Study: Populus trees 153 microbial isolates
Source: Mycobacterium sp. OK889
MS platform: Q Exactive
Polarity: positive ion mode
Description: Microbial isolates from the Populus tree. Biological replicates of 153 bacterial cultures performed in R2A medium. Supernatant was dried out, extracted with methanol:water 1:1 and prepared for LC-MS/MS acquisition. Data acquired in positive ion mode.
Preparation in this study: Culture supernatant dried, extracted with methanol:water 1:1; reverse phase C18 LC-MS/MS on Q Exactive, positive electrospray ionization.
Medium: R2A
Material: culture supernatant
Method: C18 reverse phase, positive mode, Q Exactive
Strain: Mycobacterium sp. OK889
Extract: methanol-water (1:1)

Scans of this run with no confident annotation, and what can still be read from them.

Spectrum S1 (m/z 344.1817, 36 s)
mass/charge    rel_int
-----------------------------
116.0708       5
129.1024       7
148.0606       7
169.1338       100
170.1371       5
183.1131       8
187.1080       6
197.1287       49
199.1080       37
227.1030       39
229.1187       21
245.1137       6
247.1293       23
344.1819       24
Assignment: [M+H]+ of C15H25N3O6; a weak lead is Pro-Val-Glu, CC(C)C(NC(=O)C1CCCN1)C(=O)NC(CCC(=O)O)C(=O)O or something close to it. Estimated probability 0.51.
Annotated peaks: 116.0708 C5H10NO2+ | 148.0606 C5H10NO4+ | 169.1338 C9H17N2O+ | 183.1131 C9H15N2O2+ | 187.1080 C8H15N2O3+ | 197.1287 C10H17N2O2+ | 199.1080 C9H15N2O3+ | 227.1030 C10H15N2O4+ | 229.1187 C10H17N2O4+ | 245.1137 C10H17N2O5+ (loss of C5H9NO) | 247.1293 C10H19N2O5+ (loss of C5H7NO) | 344.1819 precursor

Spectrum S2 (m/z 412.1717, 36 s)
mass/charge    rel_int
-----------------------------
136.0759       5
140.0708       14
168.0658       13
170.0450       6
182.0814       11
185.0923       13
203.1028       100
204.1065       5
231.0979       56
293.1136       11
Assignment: [M+H]+ of C18H25N3O8; a weak lead is Thr-Glu-Tyr, CC(O)C(N)C(=O)NC(CCC(=O)O)C(=O)NC(Cc1ccc(O)cc1)C(=O)O or something close to it. Estimated probability 0.52.
Ranked candidates for C18H25N3O8 [M+H]+: Thr-Glu-Tyr, CC(O)C(N)C(=O)NC(CCC(=O)O)C(=O)NC(Cc1ccc(O)cc1)C(=O)O 0.25 | not listed 0.75
Annotated peaks: 140.0708 C7H10NO2+ | 168.0658 C8H10NO3+ | 170.0450 C7H8NO4+ | 182.0814 C9H12NO3+ | 185.0923 C8H13N2O3+ | 203.1028 C8H15N2O4+ | 231.0979 C9H15N2O5+ | 293.1136 C14H17N2O5+

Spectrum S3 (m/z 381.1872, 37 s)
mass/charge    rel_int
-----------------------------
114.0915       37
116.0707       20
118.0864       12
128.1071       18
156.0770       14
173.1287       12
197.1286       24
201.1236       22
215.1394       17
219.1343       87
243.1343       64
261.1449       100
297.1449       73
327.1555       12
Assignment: Ion formula probably C15H29N2O9+. Estimated probability 0.79.
Annotated peaks: 114.0915 C6H12NO+ | 116.0707 C5H10NO2+ | 118.0864 C5H12NO2+ | 128.1071 C7H14NO+ | 173.1287 C8H17N2O2+ | 197.1286 C10H17N2O2+ | 201.1236 C9H17N2O3+ | 215.1394 C10H19N2O3+ | 219.1343 C9H19N2O4+ | 243.1343 C11H19N2O4+ | 261.1449 C11H21N2O5+ | 297.1449 C14H21N2O5+ (loss of CH8O4) | 327.1555 C15H23N2O6+ (loss of 3 H2O)

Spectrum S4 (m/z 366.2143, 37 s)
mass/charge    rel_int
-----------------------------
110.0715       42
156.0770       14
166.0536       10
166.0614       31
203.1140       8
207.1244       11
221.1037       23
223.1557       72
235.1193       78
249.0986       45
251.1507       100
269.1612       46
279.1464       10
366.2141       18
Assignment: [M+H]+ of C17H27N5O4; a weak lead is CCC(C)C(NC(=O)C(Cc1cnc[nH]1)NC(=O)C1CCCN1)C(=O)O or something close to it. Estimated probability 0.51.
Ranked candidates for C17H27N5O4 [M+H]+: CC(C)CC(NC(=O)C(Cc1cnc[nH]1)NC(=O)C1CCCN1)C(=O)O 0.11 | CCC(C)C(NC(=O)C(Cc1cnc[nH]1)NC(=O)C1CCCN1)C(=O)O 0.06 | not listed 0.83
Annotated peaks: 110.0715 C5H8N3+ | 156.0770 C6H10N3O2+ | 166.0536 C11H6N2+• | 166.0614 C7H8N3O2+ | 203.1140 C7H15N4O3+ | 207.1244 C10H15N4O+ | 221.1037 C10H13N4O2+ | 223.1557 C11H19N4O+ | 235.1193 C11H15N4O2+ | 249.0986 C11H13N4O3+ | 251.1507 C12H19N4O2+ | 269.1612 C12H21N4O3+ (loss of C5H7NO) | 279.1464 C13H19N4O3+ (loss of C4H9NO) | 366.2141 precursor

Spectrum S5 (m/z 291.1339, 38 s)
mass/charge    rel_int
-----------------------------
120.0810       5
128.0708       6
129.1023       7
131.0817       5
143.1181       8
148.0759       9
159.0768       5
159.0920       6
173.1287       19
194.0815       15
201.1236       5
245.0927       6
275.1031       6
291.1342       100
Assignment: C15H19N2O4+; most likely C15H18N2O4 as [M+H]+. No structure assigned. A better scan would help confirm this. Estimated probability 0.73.
Ranked candidates for C15H18N2O4 [M+H]+: 2-(butanoylamino)-3-(5-hydroxy-1H-indol-3-yl)propanoic acid, CCCC(=O)NC(Cc1c[nH]c2ccc(O)cc12)C(=O)O 0.31 | not listed 0.69
Annotated peaks: 128.0708 C6H10NO2+ | 131.0817 C5H11N2O2+ | 143.1181 C7H15N2O+ | 148.0759 C9H10NO+ | 159.0768 C6H11N2O3+ | 159.0920 C10H11N2+ | 194.0815 C10H12NO3+ (loss of C5H7NO) | 245.0927 C13H13N2O3+ (loss of C2H6O) | 275.1031 C14H15N2O4+ (loss of CH4) | 291.1342 precursor

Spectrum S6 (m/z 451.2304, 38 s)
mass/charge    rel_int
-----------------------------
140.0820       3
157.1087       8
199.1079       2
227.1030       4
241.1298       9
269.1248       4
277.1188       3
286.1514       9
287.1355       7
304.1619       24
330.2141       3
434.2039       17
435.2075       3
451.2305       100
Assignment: [M+H]+ of C20H30N6O6; a weak lead is Arg-Glu-Phe, NC(N)=NCCCC(N)C(=O)NC(CCC(=O)O)C(=O)NC(Cc1ccccc1)C(=O)O or something close to it. Estimated probability 0.52.
Ranked candidates for C20H30N6O6 [M+H]+: Arg-Glu-Phe, NC(N)=NCCCC(N)C(=O)NC(CCC(=O)O)C(=O)NC(Cc1ccccc1)C(=O)O 0.22 | not listed 0.78
Annotated peaks: 140.0820 C6H10N3O+ | 157.1087 C6H13N4O+ | 199.1079 C9H15N2O3+ | 227.1030 C10H15N2O4+ | 241.1298 C10H17N4O3+ | 269.1248 C11H17N4O4+ | 277.1188 C14H17N2O4+ | 286.1514 C11H20N5O4+ | 287.1355 C11H19N4O5+ | 304.1619 C11H22N5O5+ | 330.2141 C14H28N5O4+ | 434.2039 C20H28N5O6+ (loss of NH3) | 451.2305 precursor

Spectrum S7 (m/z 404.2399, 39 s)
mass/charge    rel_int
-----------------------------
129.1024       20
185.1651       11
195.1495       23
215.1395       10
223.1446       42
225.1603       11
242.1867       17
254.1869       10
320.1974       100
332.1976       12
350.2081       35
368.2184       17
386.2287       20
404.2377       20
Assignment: C18H34N3O7+; most likely C18H33N3O7 as [M+H]+. No structure assigned. Estimated probability 0.78.
Annotated peaks: 185.1651 C10H21N2O+ | 195.1495 C11H19N2O+ | 215.1395 C10H19N2O3+ | 223.1446 C12H19N2O2+ | 225.1603 C12H21N2O2+ | 242.1867 C12H24N3O2+ | 254.1869 C13H24N3O2+ | 320.1974 C17H26N3O3+ (loss of CH8O4) | 332.1976 C18H26N3O3+ (loss of H8O4) | 350.2081 C18H28N3O4+ (loss of 3 H2O) | 368.2184 C18H30N3O5+ (loss of 2 H2O) | 386.2287 C18H32N3O6+ (loss of H2O) | 404.2377 precursor

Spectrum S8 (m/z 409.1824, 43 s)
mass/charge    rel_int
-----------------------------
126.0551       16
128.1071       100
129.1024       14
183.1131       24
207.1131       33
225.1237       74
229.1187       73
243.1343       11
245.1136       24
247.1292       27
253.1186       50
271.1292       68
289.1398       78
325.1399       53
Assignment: C16H29N2O10+; most likely C16H28N2O10 as [M+H]+. No structure assigned. Estimated probability 0.75.
Annotated peaks: 126.0551 C6H8NO2+ | 128.1071 C7H14NO+ | 183.1131 C9H15N2O2+ | 207.1131 C11H15N2O2+ | 225.1237 C11H17N2O3+ | 229.1187 C10H17N2O4+ | 243.1343 C11H19N2O4+ | 245.1136 C10H17N2O5+ | 247.1292 C10H19N2O5+ | 271.1292 C12H19N2O5+ | 289.1398 C12H21N2O6+ | 325.1399 C15H21N2O6+ (loss of CH8O4)

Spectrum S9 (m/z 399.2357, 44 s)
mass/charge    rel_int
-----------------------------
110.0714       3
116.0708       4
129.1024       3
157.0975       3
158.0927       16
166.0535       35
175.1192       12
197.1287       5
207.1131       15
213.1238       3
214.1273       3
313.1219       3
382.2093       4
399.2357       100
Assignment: C17H31N6O5+; most likely C17H30N6O5 as [M+H]+. No structure assigned. A better scan would help confirm this. Estimated probability 0.90.
Annotated peaks: 110.0714 C5H8N3+ | 116.0708 C5H10NO2+ | 157.0975 C7H13N2O2+ | 158.0927 C6H12N3O2+ | 166.0535 C11H6N2+• | 175.1192 C6H15N4O2+ | 197.1287 C10H17N2O2+ | 207.1131 C11H15N2O2+ | 213.1238 C10H17N2O3+ | 382.2093 C17H28N5O5+ (loss of NH3) | 399.2357 precursor

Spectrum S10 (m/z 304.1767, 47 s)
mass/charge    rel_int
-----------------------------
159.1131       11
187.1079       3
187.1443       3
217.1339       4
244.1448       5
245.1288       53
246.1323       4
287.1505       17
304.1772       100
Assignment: [M+H]+ of C15H21N5O2; a weak lead is N=C(N)NCCCC1NC(=O)C(Cc2ccccc2)NC1=O or something close to it. Estimated probability 0.61.
Ranked candidates for C15H21N5O2 [M+H]+: N=C(N)NCCCC1NC(=O)C(Cc2ccccc2)NC1=O 0.61 | not listed 0.39
Annotated peaks: 159.1131 C7H15N2O2+ | 187.1443 C9H19N2O2+ | 217.1339 C13H17N2O+ (loss of C2H5N3O) | 244.1448 C14H18N3O+ (loss of CH4N2O) | 245.1288 C14H17N2O2+ (loss of CH5N3) | 287.1505 C15H19N4O2+ (loss of NH3) | 304.1772 precursor

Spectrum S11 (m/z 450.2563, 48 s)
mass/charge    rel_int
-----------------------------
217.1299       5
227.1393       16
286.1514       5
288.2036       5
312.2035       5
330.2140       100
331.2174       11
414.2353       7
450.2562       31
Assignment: Formula: undetermined. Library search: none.

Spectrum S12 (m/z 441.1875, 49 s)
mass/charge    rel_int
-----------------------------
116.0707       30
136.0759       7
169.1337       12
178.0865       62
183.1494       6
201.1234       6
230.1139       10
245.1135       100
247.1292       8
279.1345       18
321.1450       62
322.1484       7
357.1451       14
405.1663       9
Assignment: C20H29N2O9+; most likely C20H28N2O9 as [M+H]+. No structure assigned. A better scan would help confirm this. Estimated probability 0.83.
Annotated peaks: 116.0707 C5H10NO2+ | 169.1337 C9H17N2O+ | 178.0865 C10H12NO2+ | 183.1494 C10H19N2O+ | 201.1234 C9H17N2O3+ | 245.1135 C10H17N2O5+ | 247.1292 C10H19N2O5+ | 279.1345 C14H19N2O4+ | 321.1450 C16H21N2O5+ | 357.1451 C19H21N2O5+ (loss of CH8O4) | 405.1663 C20H25N2O7+ (loss of 2 H2O)

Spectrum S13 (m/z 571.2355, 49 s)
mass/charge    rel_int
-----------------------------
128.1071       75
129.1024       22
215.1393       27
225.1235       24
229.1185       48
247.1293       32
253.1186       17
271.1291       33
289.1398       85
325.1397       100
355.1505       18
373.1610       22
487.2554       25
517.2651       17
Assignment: C22H39N2O15+; most likely C22H38N2O15 as [M+H]+. No structure assigned. Estimated probability 0.84.
Annotated peaks: 128.1071 C7H14NO+ | 215.1393 C10H19N2O3+ | 225.1235 C11H17N2O3+ | 229.1185 C10H17N2O4+ | 247.1293 C10H19N2O5+ | 253.1186 C12H17N2O4+ | 271.1291 C12H19N2O5+ | 289.1398 C12H21N2O6+ | 373.1610 C16H25N2O8+

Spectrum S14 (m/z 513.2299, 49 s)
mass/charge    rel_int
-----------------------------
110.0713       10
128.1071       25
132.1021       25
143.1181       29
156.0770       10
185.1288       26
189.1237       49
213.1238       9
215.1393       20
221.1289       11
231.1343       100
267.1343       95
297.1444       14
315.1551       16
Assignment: C20H37N2O13+; most likely C20H36N2O13 as [M+H]+. No structure assigned. Estimated probability 0.77.
Annotated peaks: 128.1071 C7H14NO+ | 132.1021 C6H14NO2+ | 143.1181 C7H15N2O+ | 185.1288 C9H17N2O2+ | 189.1237 C8H17N2O3+ | 213.1238 C10H17N2O3+ | 215.1393 C10H19N2O3+ | 221.1289 C12H17N2O2+ | 231.1343 C10H19N2O4+ | 267.1343 C13H19N2O4+ | 315.1551 C14H23N2O6+

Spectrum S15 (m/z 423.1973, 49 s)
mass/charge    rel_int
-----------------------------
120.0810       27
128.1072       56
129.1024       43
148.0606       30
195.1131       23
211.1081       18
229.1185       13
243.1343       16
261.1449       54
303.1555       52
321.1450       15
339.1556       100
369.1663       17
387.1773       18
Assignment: C17H31N2O10+; most likely C17H30N2O10 as [M+H]+. No structure assigned. Estimated probability 0.90.
Annotated peaks: 128.1072 C7H14NO+ | 148.0606 C5H10NO4+ | 195.1131 C10H15N2O2+ | 211.1081 C10H15N2O3+ | 229.1185 C10H17N2O4+ | 243.1343 C11H19N2O4+ | 261.1449 C11H21N2O5+ | 303.1555 C13H23N2O6+ | 321.1450 C16H21N2O5+ | 339.1556 C16H23N2O6+ (loss of CH8O4) | 369.1663 C17H25N2O7+ (loss of 3 H2O) | 387.1773 C17H27N2O8+ (loss of 2 H2O)

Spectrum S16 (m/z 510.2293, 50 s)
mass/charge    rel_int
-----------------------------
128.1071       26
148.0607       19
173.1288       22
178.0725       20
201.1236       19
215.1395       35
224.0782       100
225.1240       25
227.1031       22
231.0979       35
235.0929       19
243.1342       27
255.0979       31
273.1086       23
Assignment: Ion formula probably C20H36N3O12+. Estimated probability 0.64.
Annotated peaks: 128.1071 C7H14NO+ | 148.0607 C5H10NO4+ | 173.1288 C8H17N2O2+ | 201.1236 C9H17N2O3+ | 215.1395 C10H19N2O3+ | 225.1240 C11H17N2O3+ | 227.1031 C10H15N2O4+ | 231.0979 C9H15N2O5+ | 235.0929 C8H15N2O6+ | 243.1342 C11H19N2O4+ | 255.0979 C11H15N2O5+ | 273.1086 C11H17N2O6+

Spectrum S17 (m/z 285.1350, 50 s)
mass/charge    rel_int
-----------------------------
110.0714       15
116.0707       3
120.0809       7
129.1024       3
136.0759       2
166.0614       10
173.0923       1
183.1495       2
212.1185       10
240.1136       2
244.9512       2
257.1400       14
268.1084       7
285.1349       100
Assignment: [M+H]+ of C15H16N4O2; a weak lead is CYCLO(-HIS-PHE), O=C1NC(Cc2cnc[nH]2)C(=O)NC1Cc1ccccc1 or something close to it. Estimated probability 0.64.
Ranked candidates: CYCLO(-HIS-PHE), O=C1NC(Cc2cnc[nH]2)C(=O)NC1Cc1ccccc1 as [M+H]+ 0.64 | Phe-his, NC(Cc1ccccc1)C(=O)NC(Cc1cnc[nH]1)C(=O)O as [M+H-H2O]+ 0.07 | not listed 0.29
Annotated peaks: 110.0714 C5H8N3+ | 116.0707 C5H10NO2+ | 166.0614 C7H8N3O2+ | 212.1185 C13H14N3+ (loss of C2H3NO2) | 240.1136 C14H14N3O+ (loss of CH3NO) | 257.1400 C14H17N4O+ (loss of CO) | 268.1084 C15H14N3O2+ (loss of NH3) | 285.1349 precursor

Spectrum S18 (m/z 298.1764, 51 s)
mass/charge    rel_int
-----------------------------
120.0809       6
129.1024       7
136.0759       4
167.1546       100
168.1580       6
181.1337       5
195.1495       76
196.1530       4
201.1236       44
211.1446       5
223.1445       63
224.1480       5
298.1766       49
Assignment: Ion formula probably C14H24N3O4+. Estimated probability 0.52.
Annotated peaks: 167.1546 C10H19N2+ | 181.1337 C10H17N2O+ | 195.1495 C11H19N2O+ | 201.1236 C9H17N2O3+ (loss of C5H7NO) | 211.1446 C11H19N2O2+ (loss of C3H5NO2) | 223.1445 C12H19N2O2+ (loss of C2H5NO2) | 298.1766 precursor

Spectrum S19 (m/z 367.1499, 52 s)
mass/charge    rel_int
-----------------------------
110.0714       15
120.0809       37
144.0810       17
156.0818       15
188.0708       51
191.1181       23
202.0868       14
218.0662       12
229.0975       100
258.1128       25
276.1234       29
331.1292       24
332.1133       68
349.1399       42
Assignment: [M+H]+ of C17H22N2O7; probably 1-beta-D-Glucopyranosyl-L-tryptophan, NC(Cc1cn(C2OC(CO)C(O)C(O)C2O)c2ccccc12)C(=O)O or a near isomer. Estimated probability 0.82.
Ranked candidates for C17H22N2O7 [M+H]+: Tryptophan 2-C-mannoside, NC(Cc1c(C2OC(CO)C(O)C(O)C2O)[nH]c2ccccc12)C(=O)O 0.30 | 1-beta-D-Glucopyranosyl-L-tryptophan, NC(Cc1cn(C2OC(CO)C(O)C(O)C2O)c2ccccc12)C(=O)O 0.22 | O=C(O)C1Cc2c([nH]c3ccccc23)C(C(O)C(O)C(O)C(O)CO)N1 0.03 | not listed 0.45
Annotated peaks: 144.0810 C10H10N+ | 156.0818 C11H10N+ | 188.0708 C11H10NO2+ | 191.1181 C11H15N2O+ | 202.0868 C12H12NO2+ | 218.0662 C8H12NO6+ | 229.0975 C13H13N2O2+ | 258.1128 C15H16NO3+ | 276.1234 C15H18NO4+ (loss of C2H5NO3) | 331.1292 C17H19N2O5+ (loss of 2 H2O) | 332.1133 C17H18NO6+ (loss of H2O + NH3) | 349.1399 C17H21N2O6+ (loss of H2O)

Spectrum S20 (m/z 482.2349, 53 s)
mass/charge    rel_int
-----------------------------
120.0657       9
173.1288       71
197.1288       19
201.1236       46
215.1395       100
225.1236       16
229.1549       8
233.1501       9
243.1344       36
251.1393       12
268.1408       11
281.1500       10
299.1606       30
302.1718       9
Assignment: Ion formula probably C19H36N3O11+. Estimated probability 0.68.
Annotated peaks: 173.1288 C8H17N2O2+ | 197.1288 C10H17N2O2+ | 201.1236 C9H17N2O3+ | 215.1395 C10H19N2O3+ | 225.1236 C11H17N2O3+ | 229.1549 C11H21N2O3+ | 233.1501 C10H21N2O4+ | 243.1344 C11H19N2O4+ | 251.1393 C13H19N2O3+ | 299.1606 C14H23N2O5+ | 302.1718 C13H24N3O5+

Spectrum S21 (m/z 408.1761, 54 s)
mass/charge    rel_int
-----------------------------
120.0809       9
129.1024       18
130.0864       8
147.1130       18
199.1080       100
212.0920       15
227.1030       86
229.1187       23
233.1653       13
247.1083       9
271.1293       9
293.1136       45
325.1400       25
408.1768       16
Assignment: [M+H]+ of C19H25N3O7; a weak lead is Pro-Glu-Tyr, O=C(O)CCC(NC(=O)C1CCCN1)C(=O)NC(Cc1ccc(O)cc1)C(=O)O or something close to it. Estimated probability 0.52.
Ranked candidates for C19H25N3O7 [M+H]+: Pro-Glu-Tyr, O=C(O)CCC(NC(=O)C1CCCN1)C(=O)NC(Cc1ccc(O)cc1)C(=O)O 0.27 | not listed 0.73
Annotated peaks: 130.0864 C6H12NO2+ | 147.1130 C6H15N2O2+ | 199.1080 C9H15N2O3+ | 212.0920 C10H14NO4+ | 227.1030 C10H15N2O4+ | 229.1187 C10H17N2O4+ | 233.1653 C14H21N2O+ | 247.1083 C13H15N2O3+ | 271.1293 C12H19N2O5+ | 293.1136 C14H17N2O5+ | 325.1400 C15H21N2O6+ (loss of C4H5NO) | 408.1768 precursor

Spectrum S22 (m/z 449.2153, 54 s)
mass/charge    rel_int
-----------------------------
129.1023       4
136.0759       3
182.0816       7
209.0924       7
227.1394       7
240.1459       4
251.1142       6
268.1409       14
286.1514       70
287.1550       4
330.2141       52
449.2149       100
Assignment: C20H29N6O6+; most likely C20H28N6O6 as [M+H]+. No structure assigned. Estimated probability 0.82.
Annotated peaks: 182.0816 C9H12NO3+ | 209.0924 C10H13N2O3+ | 227.1394 C11H19N2O3+ | 240.1459 C10H18N5O2+ | 251.1142 C11H15N4O3+ | 268.1409 C11H18N5O3+ | 286.1514 C11H20N5O4+ | 449.2149 precursor

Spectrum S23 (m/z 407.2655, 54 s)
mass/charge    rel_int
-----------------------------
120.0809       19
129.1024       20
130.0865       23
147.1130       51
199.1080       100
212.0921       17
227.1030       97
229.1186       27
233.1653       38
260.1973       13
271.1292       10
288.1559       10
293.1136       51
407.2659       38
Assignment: [M+H]+ of C21H34N4O4; a weak lead is FIK, CCC(C)C(NC(=O)C(N)Cc1ccccc1)C(=O)NC(CCCCN)C(=O)O or something close to it. Estimated probability 0.52.
Annotated peaks: 130.0865 C6H12NO2+ | 147.1130 C6H15N2O2+ | 199.1080 C9H15N2O3+ | 212.0921 C10H14NO4+ | 227.1030 C10H15N2O4+ | 229.1186 C10H17N2O4+ | 233.1653 C14H21N2O+ | 260.1973 C12H26N3O3+ | 407.2659 precursor

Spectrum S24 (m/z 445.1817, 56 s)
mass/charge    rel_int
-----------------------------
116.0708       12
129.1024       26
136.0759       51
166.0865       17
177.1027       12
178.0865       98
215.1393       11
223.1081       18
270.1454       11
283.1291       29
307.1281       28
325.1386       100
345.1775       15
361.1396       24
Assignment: C19H29N2O10+; most likely C19H28N2O10 as [M+H]+. No structure assigned. Estimated probability 0.84.
Annotated peaks: 116.0708 C5H10NO2+ | 166.0865 C9H12NO2+ | 177.1027 C10H13N2O+ | 178.0865 C10H12NO2+ | 215.1393 C10H19N2O3+ | 223.1081 C11H15N2O3+ | 270.1454 C14H22O5+• | 283.1291 C13H19N2O5+ | 307.1281 C15H19N2O5+ | 325.1386 C15H21N2O6+ | 345.1775 C16H27NO7+• | 361.1396 C18H21N2O6+ (loss of CH8O4)

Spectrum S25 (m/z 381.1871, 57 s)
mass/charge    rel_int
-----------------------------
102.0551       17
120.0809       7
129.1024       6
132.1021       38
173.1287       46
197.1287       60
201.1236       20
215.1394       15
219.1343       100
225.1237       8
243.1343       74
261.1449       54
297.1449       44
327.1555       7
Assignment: C15H29N2O9+; most likely C15H28N2O9 as [M+H]+. No structure assigned. Estimated probability 0.89.
Annotated peaks: 102.0551 C4H8NO2+ | 132.1021 C6H14NO2+ | 173.1287 C8H17N2O2+ | 197.1287 C10H17N2O2+ | 201.1236 C9H17N2O3+ | 215.1394 C10H19N2O3+ | 219.1343 C9H19N2O4+ | 243.1343 C11H19N2O4+ | 261.1449 C11H21N2O5+ | 297.1449 C14H21N2O5+ (loss of CH8O4) | 327.1555 C15H23N2O6+ (loss of 3 H2O)

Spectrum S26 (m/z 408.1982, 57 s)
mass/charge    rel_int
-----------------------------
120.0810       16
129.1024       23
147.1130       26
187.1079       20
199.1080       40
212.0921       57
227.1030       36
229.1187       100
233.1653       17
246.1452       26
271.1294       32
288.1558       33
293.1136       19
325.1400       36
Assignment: C16H30N3O9+; most likely C16H29N3O9 as [M+H]+. No structure assigned. Estimated probability 0.76.
Annotated peaks: 147.1130 C6H15N2O2+ | 187.1079 C8H15N2O3+ | 199.1080 C9H15N2O3+ | 212.0921 C10H14NO4+ | 227.1030 C10H15N2O4+ | 229.1187 C10H17N2O4+ | 233.1653 C14H21N2O+ | 246.1452 C10H20N3O4+ | 271.1294 C12H19N2O5+ | 288.1558 C12H22N3O5+ | 293.1136 C14H17N2O5+ | 325.1400 C15H21N2O6+ (loss of CH9NO3)

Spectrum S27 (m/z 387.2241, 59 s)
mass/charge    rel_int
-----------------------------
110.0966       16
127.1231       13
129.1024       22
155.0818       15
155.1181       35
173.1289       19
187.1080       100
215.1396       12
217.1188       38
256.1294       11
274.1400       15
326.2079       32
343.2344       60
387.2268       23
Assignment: C17H31N4O6+; most likely C17H30N4O6 as [M+H]+. No structure assigned. Estimated probability 0.88.
Annotated peaks: 110.0966 C7H12N+ | 127.1231 C7H15N2+ | 155.0818 C7H11N2O2+ | 155.1181 C8H15N2O+ | 173.1289 C8H17N2O2+ | 187.1080 C8H15N2O3+ | 215.1396 C10H19N2O3+ | 217.1188 C9H17N2O4+ | 256.1294 C11H18N3O4+ | 274.1400 C11H20N3O5+ | 326.2079 C16H28N3O4+ (loss of CH3NO2) | 343.2344 C16H31N4O4+ (loss of CO2) | 387.2268 precursor

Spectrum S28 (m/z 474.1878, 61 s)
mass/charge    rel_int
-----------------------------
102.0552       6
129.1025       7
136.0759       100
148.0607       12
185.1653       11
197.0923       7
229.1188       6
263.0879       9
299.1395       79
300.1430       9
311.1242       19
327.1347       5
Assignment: [M+H]+ of C23H27N3O8; a weak lead is Tyr-Tyr-Glu, NC(Cc1ccc(O)cc1)C(=O)NC(Cc1ccc(O)cc1)C(=O)NC(CCC(=O)O)C(=O)O or something close to it. Estimated probability 0.53.
Ranked candidates for C23H27N3O8 [M+H]+: Tyr-Tyr-Glu, NC(Cc1ccc(O)cc1)C(=O)NC(Cc1ccc(O)cc1)C(=O)NC(CCC(=O)O)C(=O)O 0.53 | not listed 0.47
Annotated peaks: 102.0552 C4H8NO2+ | 148.0607 C5H10NO4+ | 185.1653 C10H21N2O+ | 197.0923 C9H13N2O3+ | 229.1188 C10H17N2O4+ | 263.0879 C9H15N2O7+ | 299.1395 C17H19N2O3+ | 311.1242 C14H19N2O6+ | 327.1347 C18H19N2O4+

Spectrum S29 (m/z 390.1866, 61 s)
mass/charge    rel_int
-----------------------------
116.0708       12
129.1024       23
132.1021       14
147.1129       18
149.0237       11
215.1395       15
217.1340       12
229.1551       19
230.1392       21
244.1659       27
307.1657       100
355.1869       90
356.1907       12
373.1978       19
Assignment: Ion formula probably C16H28N3O8+. A better scan would help confirm this.
